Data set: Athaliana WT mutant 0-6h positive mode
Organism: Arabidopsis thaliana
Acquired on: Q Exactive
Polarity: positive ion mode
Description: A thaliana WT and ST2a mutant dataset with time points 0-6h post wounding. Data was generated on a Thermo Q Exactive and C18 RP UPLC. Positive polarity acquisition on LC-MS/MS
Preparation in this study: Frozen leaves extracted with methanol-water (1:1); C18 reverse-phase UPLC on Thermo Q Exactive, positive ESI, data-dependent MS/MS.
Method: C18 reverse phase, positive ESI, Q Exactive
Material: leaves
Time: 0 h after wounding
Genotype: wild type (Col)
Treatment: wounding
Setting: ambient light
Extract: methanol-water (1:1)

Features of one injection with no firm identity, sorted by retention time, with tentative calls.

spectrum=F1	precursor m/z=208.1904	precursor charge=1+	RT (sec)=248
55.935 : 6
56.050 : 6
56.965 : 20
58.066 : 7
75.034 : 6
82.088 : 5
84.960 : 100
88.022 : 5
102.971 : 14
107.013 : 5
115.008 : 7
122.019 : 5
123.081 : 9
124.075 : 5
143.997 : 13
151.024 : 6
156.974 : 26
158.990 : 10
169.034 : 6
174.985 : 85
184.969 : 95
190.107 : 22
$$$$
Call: Likely inorganic or metal-containing ion. (p = 0.80)

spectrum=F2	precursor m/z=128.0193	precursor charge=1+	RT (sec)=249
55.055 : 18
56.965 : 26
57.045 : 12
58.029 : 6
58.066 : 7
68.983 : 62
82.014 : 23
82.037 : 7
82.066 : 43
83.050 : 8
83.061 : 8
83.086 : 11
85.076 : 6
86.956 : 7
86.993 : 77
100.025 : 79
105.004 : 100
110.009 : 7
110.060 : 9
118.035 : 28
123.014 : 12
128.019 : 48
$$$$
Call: Likely magnesium adduct ion: MgC3H6NO3+. (p = 0.87)

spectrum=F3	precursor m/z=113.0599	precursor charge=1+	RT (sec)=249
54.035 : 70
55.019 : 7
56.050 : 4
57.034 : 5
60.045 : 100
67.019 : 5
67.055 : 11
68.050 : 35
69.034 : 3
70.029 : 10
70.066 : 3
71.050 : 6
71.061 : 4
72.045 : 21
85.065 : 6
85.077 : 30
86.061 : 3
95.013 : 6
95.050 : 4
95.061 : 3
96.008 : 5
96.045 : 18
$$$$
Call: Ion C6H9O2+, likely [M+H]+ of C6H8O2; structure open. Much of the strong signal is not assigned to this ion.

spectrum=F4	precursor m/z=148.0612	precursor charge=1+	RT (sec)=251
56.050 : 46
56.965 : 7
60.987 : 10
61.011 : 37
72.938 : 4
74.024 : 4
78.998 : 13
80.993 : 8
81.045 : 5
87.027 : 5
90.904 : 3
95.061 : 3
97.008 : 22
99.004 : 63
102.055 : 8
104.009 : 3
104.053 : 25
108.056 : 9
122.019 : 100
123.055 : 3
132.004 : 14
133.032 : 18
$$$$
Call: Fragments with one fitting formula: 102.055 C4H8NO2+, 81.045 C4H5N2+, 56.050 C3H6N+. No formula scored well. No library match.

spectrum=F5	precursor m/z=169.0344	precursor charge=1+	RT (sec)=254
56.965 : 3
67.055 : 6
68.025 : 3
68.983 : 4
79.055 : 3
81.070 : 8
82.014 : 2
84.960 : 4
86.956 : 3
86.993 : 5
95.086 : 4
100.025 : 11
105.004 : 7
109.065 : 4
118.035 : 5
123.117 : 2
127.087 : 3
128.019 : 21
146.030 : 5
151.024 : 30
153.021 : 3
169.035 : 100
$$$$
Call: Best ion formula, uncertain: C5H5N4O3+. A better scan would help confirm this.

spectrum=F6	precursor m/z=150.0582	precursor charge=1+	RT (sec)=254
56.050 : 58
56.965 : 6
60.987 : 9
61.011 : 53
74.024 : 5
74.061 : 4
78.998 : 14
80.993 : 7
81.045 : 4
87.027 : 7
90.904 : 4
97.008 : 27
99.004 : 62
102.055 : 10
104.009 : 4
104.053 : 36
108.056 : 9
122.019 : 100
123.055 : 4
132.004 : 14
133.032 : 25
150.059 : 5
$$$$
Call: Composition C5H12NO2S+; not identified further.

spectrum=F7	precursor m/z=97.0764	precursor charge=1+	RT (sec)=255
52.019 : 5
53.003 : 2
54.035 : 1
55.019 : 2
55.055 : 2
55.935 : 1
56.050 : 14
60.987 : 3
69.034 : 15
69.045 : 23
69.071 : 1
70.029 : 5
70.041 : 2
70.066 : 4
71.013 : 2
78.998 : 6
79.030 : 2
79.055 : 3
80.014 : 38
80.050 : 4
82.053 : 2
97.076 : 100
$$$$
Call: Best ion formula, uncertain: C5H9N2+.

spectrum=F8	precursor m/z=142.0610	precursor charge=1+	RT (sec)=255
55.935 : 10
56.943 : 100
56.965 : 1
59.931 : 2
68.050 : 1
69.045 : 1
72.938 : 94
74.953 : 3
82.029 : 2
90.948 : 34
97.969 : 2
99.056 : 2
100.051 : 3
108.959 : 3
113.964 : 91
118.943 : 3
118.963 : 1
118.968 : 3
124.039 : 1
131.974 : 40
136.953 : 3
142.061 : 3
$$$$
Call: Likely inorganic or metal-containing ion. (p = 0.80)
